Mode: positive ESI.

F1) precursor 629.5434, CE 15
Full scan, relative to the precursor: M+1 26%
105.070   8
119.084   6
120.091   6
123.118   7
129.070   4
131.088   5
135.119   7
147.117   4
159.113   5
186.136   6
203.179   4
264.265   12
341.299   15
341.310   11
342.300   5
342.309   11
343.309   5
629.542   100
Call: By mass alone: 147.117 C11H15+, 129.070 C10H9+, 123.118 C9H15+, 105.070 C8H9+. It comes off at 242 s.

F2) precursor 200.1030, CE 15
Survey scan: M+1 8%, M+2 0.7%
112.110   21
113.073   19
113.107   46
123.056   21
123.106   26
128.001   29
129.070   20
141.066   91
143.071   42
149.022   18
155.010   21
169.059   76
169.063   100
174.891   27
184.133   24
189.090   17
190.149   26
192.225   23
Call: By mass alone: 141.066 C6H9N2O2+, 113.107 C6H13N2+. It comes off at 565 s.

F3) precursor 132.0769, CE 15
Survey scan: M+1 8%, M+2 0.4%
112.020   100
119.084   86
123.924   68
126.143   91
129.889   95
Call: Tentative composition C4H10N3O2+. Some main peaks are unassigned, so the spectrum may be mixed. It comes off at 592 s.

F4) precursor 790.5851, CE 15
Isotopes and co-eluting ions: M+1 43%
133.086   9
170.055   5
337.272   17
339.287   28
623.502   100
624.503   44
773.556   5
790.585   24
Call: Tentative composition C39H84NO14+. The call may need more than this one scan. (p = 0.64). It comes off at 86 s.
Annotated peaks: 133.086 C6H13O3+; 337.272 C21H37O3+; 790.585 C39H84NO14+ precursor

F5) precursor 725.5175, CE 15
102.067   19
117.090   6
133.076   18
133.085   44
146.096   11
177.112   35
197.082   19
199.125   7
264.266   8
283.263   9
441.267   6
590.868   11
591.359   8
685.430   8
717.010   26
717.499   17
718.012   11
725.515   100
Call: By mass alone: 146.096 C10H12N+. The spectrum may be mixed. It comes off at 91 s.

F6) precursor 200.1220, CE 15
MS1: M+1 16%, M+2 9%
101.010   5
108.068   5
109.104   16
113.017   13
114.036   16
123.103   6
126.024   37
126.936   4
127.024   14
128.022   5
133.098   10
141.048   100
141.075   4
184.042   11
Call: Mass differences fit C3H9N to 141.048. Ranked ion formulas (unconfirmed): C9H18N3S+, score 0.10. It comes off at 466 s.

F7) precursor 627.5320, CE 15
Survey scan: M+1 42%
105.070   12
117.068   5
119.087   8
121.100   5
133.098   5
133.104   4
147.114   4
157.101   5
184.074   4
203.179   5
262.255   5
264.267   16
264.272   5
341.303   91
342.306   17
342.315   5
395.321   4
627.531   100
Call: Tentative composition C41H71O4+. A better scan would help confirm this. (p = 0.72). It comes off at 115 s.
Annotated peaks: 105.070 C8H9+; 157.101 C12H13+; 203.179 C15H23+; 341.303 C21H41O3+; 627.531 C41H71O4+ precursor

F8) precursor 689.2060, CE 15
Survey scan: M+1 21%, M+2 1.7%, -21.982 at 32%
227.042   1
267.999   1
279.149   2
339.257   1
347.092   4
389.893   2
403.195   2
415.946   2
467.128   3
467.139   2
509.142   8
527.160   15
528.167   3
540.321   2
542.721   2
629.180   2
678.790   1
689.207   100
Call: Tentative composition C24H42NaO21+. (p = 0.69). It comes off at 819 s.
Annotated peaks: 227.042 C6H11O9+; 347.092 C21H15O5+; 467.128 C14H27O17+; 527.160 C18H32NaO16+; 689.207 C24H42NaO21+ precursor

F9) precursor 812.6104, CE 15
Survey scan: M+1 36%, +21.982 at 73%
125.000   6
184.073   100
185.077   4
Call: C46H87NO8P+; most likely C46H86NO8P as [M+H]+. No structure assigned. Likely class: Glycerophospholipids. A better scan would help confirm this. (p = 0.90). It comes off at 108 s.
Annotated peaks: 125.000 C2H6O4P+; 184.073 C5H15NO4P+

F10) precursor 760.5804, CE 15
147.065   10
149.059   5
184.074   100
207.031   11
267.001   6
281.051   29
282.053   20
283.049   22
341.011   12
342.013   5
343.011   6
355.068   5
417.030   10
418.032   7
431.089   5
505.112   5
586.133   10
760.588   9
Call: C42H83NO8P+; most likely C42H82NO8P as [M+H]+. No structure assigned. The spectrum may be mixed. It comes off at 385 s.

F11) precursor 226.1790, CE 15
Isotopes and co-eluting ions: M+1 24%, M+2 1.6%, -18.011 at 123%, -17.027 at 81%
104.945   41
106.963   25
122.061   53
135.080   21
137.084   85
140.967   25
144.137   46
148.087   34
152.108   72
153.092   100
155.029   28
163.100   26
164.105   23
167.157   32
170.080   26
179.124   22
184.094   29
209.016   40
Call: Tentative composition C13H24NO2+. Some main peaks are unassigned, so the spectrum may be mixed. It comes off at 809 s.

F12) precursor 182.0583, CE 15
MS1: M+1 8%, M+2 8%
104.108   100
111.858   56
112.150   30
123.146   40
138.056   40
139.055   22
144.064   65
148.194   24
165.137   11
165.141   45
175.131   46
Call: Tentative composition C7H13KNO2+. This ion alone may not settle the call. Some main peaks are unassigned, so the spectrum may be mixed. It comes off at 420 s.

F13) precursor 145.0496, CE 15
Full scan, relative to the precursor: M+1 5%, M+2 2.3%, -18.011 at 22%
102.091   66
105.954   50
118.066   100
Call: Tentative composition C6H9O4+. Some main peaks are unassigned, so the spectrum may be mixed. It comes off at 743 s.

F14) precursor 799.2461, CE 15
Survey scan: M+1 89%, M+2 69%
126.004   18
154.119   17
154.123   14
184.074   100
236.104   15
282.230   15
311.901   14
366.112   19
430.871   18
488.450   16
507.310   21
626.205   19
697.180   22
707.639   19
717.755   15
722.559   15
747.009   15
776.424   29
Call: By mass alone: 154.123 C9H16NO+. It comes off at 355 s.

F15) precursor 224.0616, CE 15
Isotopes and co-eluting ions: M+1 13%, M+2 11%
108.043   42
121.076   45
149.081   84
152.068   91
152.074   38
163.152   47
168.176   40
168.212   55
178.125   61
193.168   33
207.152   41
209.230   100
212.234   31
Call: Tentative composition C8H15KN3S+. This ion alone may not settle the call. Some main peaks are unassigned, so the spectrum may be mixed. It comes off at 533 s.

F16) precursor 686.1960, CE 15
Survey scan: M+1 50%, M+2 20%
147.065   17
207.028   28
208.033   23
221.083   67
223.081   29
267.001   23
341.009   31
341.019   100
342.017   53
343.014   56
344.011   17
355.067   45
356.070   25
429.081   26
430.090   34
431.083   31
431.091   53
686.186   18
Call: Ranked ion formulas (unconfirmed): C33H37NO13P+, score 0.25. It comes off at 836 s.

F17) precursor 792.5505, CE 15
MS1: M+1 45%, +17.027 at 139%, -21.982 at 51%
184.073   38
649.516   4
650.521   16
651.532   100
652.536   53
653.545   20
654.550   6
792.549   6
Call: Composition C45H79NO8P+; not identified further. Likely class: Glycerophospholipids. (p = 1.00). It comes off at 121 s.
Annotated peaks: 184.073 C5H15NO4P+; 792.549 C45H79NO8P+ precursor

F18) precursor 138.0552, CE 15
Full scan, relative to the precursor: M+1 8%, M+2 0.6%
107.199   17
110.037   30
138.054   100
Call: Composition C7H8NO2+; not identified further. A better scan would help confirm this. (p = 0.96). It comes off at 496 s.
Annotated peaks: 110.037 C6H6O2+•; 138.054 C7H8NO2+ precursor

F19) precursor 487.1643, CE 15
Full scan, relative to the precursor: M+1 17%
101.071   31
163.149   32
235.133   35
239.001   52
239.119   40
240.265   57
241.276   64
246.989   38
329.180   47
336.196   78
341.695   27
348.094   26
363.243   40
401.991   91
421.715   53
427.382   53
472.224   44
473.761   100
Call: By mass alone: 163.149 C12H19+, 101.071 C4H9N2O+. It comes off at 825 s.

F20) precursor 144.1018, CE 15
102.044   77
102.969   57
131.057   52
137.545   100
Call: Composition C7H14NO2+; not identified further. Some main peaks are unassigned, so the spectrum may be mixed. The spectrum may be mixed. It comes off at 590 s.

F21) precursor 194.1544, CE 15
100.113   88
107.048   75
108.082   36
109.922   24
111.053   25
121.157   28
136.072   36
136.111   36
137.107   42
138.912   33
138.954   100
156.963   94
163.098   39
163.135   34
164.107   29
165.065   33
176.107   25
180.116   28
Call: By mass alone: 137.107 C8H13N2+, 108.082 C7H10N+, 100.113 C6H14N+. It comes off at 683 s.

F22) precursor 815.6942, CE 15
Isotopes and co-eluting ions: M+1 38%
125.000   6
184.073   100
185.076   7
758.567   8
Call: Likely the lipid SM 42:2;O2 (C47H93N2O6P, [M+H]+). What was isolated is the M+2 isotope of that ion. (p = 0.75). It comes off at 144 s.

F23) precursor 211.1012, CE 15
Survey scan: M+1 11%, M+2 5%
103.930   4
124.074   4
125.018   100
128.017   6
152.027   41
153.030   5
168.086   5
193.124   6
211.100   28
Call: Mass differences fit C3H9N to 152.027. Ranked ion formulas (unconfirmed): C9H15N4S+, score 0.33. It comes off at 412 s.

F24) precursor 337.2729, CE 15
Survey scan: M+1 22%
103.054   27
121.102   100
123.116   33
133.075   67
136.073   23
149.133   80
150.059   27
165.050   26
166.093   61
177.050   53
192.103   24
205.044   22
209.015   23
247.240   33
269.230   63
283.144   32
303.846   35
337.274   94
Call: Tentative composition C21H37O3+. Some main peaks are unassigned, so the spectrum may be mixed. It comes off at 85 s.

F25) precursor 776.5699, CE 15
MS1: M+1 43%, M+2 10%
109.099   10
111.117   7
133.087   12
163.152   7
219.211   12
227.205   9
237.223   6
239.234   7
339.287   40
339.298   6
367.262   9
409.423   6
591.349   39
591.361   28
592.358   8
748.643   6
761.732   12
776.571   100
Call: By mass alone: 133.087 C6H13O3+, 111.117 C8H15+. It comes off at 86 s.

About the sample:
MS platform: Waters SYNAPT G2-S
